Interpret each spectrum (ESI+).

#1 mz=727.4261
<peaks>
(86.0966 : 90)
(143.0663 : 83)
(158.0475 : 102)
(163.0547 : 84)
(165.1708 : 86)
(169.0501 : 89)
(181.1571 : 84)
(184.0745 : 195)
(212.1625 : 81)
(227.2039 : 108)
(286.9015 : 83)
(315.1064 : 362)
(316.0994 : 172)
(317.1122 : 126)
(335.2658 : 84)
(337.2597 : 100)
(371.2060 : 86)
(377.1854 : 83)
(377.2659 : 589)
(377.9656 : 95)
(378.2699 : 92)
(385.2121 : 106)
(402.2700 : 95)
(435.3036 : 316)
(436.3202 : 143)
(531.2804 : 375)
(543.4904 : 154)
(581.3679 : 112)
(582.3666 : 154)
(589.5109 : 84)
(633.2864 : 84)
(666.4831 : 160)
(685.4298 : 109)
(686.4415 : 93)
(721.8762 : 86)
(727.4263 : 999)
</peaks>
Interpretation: Losses from the precursor: C6H10O4 to 581.3679. Small ions: 86.0966 C5H12N+. No confident formula. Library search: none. Retention 7.9 min.

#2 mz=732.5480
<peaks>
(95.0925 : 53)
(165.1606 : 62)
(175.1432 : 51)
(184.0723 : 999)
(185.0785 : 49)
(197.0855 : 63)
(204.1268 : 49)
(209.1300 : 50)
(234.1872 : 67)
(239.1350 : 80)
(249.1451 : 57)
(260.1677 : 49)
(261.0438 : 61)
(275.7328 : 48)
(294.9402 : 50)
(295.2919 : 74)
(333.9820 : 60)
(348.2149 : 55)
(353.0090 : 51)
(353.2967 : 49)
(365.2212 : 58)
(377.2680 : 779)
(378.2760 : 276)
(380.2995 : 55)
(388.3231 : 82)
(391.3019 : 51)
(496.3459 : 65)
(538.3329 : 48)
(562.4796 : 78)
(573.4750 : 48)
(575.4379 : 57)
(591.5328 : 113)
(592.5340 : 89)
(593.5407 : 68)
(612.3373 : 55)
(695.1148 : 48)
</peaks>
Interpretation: The ion is C40H79NO8P+. A better scan would help confirm this. Estimated probability 0.90. Retention 8.1 min.
Peak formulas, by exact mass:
  591.5328 C38H71O4+
  391.3019 C28H39O+
  388.3231 C25H42NO2+
  377.2680 C23H37O4+
  234.1872 C15H24NO+
  209.1300 C9H22O3P+
  184.0723 C5H15NO4P+

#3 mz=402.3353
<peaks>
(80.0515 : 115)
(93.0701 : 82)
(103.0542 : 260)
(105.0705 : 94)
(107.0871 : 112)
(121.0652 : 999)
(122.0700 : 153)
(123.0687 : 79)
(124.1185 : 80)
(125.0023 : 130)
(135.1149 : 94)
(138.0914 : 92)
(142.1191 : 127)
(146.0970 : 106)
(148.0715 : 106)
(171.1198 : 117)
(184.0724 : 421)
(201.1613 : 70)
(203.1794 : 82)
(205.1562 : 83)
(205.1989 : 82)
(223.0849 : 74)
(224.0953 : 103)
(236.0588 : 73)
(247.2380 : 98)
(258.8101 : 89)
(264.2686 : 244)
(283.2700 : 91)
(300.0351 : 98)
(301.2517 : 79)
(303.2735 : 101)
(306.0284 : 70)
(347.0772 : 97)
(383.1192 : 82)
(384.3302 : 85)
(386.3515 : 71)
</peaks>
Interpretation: Small ions: 146.0970 C10H12N+, 105.0705 C8H9+, 103.0542 C8H7+, 93.0701 C7H9+. No confident formula. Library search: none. Retention 8.7 min.

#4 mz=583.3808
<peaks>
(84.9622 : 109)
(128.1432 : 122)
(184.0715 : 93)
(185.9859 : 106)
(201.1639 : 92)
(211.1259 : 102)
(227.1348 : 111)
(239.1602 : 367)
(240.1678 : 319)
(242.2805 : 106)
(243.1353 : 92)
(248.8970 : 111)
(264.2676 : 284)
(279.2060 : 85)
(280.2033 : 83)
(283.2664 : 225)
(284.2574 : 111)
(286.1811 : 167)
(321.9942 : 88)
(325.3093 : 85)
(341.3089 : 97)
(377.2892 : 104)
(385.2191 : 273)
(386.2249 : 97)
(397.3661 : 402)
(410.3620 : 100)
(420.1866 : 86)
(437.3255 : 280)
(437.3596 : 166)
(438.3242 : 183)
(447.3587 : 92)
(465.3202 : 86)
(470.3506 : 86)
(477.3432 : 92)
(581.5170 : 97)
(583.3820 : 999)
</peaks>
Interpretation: Losses from the precursor: C6H10O4 to 437.3255. Small ions: 128.1432 C8H18N+. No confident formula. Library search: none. Retention 8.8 min.

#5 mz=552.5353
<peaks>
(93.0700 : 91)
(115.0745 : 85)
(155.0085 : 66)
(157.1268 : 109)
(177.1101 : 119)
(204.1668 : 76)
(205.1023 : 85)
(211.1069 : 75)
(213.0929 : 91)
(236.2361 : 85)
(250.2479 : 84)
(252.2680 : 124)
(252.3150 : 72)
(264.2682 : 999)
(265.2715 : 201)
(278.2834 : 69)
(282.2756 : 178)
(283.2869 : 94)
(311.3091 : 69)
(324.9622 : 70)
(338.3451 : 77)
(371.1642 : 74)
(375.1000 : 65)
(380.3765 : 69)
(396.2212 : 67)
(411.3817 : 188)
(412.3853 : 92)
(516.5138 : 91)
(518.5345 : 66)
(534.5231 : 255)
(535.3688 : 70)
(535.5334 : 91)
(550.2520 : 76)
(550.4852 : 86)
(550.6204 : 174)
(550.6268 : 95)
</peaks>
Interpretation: Likely the lipid Cer 35:1;O2 (C35H69NO3, [M+H]+). Estimated probability 0.74. Retention 9.4 min.
Peak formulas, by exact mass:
  534.5231 C35H68NO2+ (loss of H2O)
  516.5138 C35H66NO+ (loss of 2 H2O)
  411.3817 C26H51O3+
  278.2834 C19H36N+
  264.2682 C18H34N+
  252.2680 C17H34N+
  236.2361 C16H30N+
  115.0745 C6H11O2+
  93.0700 C7H9+

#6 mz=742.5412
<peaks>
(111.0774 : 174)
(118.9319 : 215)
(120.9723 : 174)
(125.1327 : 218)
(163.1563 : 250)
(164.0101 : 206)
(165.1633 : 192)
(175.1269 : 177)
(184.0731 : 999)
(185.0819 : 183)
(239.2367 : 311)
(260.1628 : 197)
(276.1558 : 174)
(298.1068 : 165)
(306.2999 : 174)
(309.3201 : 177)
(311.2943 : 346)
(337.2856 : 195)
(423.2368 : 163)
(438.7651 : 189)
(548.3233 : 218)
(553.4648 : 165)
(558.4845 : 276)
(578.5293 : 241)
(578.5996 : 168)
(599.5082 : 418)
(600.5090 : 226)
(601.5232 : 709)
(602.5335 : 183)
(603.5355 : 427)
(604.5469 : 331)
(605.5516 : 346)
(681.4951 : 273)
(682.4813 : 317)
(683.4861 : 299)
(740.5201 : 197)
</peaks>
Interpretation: Ion formula probably C41H77NO8P+. Likely class: Glycerophospholipids. Estimated probability 0.74. Retention 9.4 min.
Peak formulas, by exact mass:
  682.4813 C38H69NO7P+ (loss of C3H8O)
  605.5516 C39H73O4+
  603.5355 C39H71O4+
  601.5232 C39H69O4+
  600.5090 C35H71NO4P+
  599.5082 C39H67O4+
  337.2856 C18H42O3P+
  311.2943 C20H39O2+
  260.1628 C16H22NO2+
  239.2367 C16H31O+
  185.0819 C9H13O4+
  184.0731 C5H15NO4P+
  165.1633 C12H21+
  164.0101 C4H7NO4P+
  125.1327 C9H17+

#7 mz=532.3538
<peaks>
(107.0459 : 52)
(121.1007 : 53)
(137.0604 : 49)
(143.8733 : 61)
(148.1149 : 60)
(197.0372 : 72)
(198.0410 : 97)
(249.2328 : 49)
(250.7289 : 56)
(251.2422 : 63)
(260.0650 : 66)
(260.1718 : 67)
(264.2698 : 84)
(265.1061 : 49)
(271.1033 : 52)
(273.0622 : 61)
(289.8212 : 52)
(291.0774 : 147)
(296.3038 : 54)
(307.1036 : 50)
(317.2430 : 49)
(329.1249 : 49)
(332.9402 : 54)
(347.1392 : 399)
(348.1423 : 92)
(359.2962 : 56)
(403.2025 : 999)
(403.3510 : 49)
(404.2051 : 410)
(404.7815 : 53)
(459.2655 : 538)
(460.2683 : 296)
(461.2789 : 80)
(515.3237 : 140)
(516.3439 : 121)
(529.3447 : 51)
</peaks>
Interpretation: Ion formula probably C31H51NO4P+. This ion alone may not settle the call. Estimated probability 0.66. Retention 9.6 min.
Peak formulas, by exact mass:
  461.2789 C27H42O4P+ (loss of C4H9N)
  459.2655 C27H40O4P+ (loss of C4H11N)
  403.2025 C23H32O4P+
  347.1392 C19H24O4P+
  291.0774 C15H16O4P+
  264.2698 C18H34N+
  121.1007 C9H13+

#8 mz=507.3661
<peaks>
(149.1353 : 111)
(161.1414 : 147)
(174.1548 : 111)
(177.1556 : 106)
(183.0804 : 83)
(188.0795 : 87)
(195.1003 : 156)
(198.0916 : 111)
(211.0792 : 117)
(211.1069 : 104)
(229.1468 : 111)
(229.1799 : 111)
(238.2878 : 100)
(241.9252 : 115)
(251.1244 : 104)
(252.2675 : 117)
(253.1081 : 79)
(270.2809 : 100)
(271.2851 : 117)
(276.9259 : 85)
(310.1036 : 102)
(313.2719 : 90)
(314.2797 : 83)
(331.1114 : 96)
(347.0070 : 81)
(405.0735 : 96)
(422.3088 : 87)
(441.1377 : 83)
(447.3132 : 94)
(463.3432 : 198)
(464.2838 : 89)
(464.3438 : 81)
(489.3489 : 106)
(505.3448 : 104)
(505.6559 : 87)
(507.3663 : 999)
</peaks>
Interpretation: Ion formula probably C28H52NaO6+. The call may need more than this one scan. Retention 9.7 min.

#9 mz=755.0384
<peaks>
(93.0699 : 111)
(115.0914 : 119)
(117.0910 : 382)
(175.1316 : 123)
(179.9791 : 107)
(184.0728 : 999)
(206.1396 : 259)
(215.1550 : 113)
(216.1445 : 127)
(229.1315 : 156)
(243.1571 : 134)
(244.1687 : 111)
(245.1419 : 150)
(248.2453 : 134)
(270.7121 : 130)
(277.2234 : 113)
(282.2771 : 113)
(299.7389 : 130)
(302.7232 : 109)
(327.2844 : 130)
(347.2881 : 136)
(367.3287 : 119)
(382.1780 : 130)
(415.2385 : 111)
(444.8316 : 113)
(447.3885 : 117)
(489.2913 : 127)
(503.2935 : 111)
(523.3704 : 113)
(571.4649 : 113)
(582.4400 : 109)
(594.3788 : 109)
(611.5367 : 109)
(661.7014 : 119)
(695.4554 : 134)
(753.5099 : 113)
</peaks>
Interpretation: Small ions: 93.0699 C7H9+. No confident formula. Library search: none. Retention 9.7 min.

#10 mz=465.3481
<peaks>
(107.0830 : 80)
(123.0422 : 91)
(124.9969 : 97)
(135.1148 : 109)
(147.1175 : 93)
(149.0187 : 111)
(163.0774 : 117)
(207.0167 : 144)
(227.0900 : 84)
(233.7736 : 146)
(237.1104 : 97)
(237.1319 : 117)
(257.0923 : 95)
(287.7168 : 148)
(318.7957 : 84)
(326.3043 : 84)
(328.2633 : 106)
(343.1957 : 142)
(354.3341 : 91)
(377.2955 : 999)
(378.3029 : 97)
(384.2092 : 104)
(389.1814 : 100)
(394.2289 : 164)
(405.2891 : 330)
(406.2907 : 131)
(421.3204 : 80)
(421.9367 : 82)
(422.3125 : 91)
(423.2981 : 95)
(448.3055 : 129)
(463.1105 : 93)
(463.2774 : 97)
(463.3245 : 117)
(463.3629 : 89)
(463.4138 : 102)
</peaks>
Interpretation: Ion formula probably C30H45N2O2+. Retention 9.7 min.

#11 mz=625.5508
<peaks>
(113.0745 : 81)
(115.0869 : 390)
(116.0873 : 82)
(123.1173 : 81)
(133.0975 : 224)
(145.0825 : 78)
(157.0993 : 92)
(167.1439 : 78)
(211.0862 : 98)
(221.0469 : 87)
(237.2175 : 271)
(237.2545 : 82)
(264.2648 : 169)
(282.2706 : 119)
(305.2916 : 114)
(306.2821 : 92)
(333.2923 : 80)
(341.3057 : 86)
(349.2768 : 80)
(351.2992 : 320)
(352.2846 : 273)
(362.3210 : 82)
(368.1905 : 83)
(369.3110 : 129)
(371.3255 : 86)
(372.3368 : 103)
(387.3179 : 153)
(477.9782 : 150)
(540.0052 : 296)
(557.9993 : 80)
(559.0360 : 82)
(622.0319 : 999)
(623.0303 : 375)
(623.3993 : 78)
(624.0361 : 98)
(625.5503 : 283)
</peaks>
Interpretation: Small ions: 123.1173 C9H15+, 115.0869 C5H11N2O+. No confident formula. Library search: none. Retention 10.0 min.

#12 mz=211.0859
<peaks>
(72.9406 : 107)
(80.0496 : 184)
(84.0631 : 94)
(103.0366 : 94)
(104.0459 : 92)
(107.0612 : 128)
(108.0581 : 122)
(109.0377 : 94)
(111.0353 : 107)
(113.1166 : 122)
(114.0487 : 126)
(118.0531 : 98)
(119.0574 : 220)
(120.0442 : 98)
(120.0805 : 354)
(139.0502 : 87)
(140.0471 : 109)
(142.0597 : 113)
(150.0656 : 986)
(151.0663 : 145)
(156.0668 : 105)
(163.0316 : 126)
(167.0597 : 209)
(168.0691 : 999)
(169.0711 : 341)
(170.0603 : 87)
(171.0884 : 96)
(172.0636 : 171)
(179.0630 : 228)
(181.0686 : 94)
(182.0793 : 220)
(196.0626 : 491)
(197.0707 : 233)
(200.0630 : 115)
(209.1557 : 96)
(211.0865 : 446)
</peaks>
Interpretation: C13H11N2O+; most likely C13H10N2O as [M+H]+. No structure assigned. Retention 10.3 min.

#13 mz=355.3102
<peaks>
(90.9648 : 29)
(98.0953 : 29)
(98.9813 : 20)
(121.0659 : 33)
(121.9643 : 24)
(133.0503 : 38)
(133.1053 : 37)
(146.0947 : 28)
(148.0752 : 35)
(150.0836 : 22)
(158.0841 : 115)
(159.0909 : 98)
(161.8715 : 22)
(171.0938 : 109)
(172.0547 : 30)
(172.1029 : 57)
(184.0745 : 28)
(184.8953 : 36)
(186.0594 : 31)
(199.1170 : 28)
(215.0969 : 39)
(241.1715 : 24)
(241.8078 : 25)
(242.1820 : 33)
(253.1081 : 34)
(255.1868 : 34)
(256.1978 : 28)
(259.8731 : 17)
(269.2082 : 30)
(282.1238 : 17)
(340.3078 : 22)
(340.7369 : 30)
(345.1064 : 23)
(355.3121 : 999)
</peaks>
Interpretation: Ion formula probably C24H39N2+. Retention 10.7 min.

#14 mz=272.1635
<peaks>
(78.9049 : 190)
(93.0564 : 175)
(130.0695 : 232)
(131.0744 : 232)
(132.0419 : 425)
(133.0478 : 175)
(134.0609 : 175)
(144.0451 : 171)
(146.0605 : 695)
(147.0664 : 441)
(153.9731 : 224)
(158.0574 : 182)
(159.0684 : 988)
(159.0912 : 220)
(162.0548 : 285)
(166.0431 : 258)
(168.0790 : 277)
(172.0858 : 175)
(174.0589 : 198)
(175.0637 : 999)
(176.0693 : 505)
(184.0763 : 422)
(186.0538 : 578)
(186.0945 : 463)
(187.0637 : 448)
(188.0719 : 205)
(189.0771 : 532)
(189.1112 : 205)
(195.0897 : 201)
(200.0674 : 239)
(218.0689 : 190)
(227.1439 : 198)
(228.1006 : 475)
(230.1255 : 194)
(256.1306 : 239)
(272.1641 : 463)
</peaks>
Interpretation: Formula candidates: C17H22NO2+ (58% of fragment height). The first would be C17H21NO2 as [M+H]+. If C17H22NO2+: fragment formulas: 228.1006 C14H14NO2+, 227.1439 C16H19O+, 188.0719 C11H10NO2+, 186.0538 C11H8NO2+, 184.0763 C12H10NO+, 176.0693 C10H10NO2+, 162.0548 C9H8NO2+, 146.0605 C9H8NO+, 144.0451 C9H6NO+, 134.0609 C8H8NO+. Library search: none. Retention 10.8 min.

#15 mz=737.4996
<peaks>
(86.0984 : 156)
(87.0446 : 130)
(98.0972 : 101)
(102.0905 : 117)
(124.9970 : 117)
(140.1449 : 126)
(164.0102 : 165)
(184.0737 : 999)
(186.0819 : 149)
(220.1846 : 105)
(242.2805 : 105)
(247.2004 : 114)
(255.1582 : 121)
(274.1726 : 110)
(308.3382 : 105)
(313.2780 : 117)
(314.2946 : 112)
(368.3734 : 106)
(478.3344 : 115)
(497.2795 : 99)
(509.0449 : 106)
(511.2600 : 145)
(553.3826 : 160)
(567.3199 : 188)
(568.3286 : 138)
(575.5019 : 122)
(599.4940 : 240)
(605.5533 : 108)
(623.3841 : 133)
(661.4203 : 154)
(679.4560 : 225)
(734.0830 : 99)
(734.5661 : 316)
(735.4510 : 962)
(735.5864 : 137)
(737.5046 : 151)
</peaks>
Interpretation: Small ions: 98.0972 C6H12N+, 87.0446 C4H7O2+. No confident formula. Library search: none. Retention 10.9 min.

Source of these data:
Source given for the study: Homo sapiens
Acquired on: maXis
Preparation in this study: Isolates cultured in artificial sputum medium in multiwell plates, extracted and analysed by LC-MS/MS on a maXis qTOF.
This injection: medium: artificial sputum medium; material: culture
Data set: CF Strains ASM Media
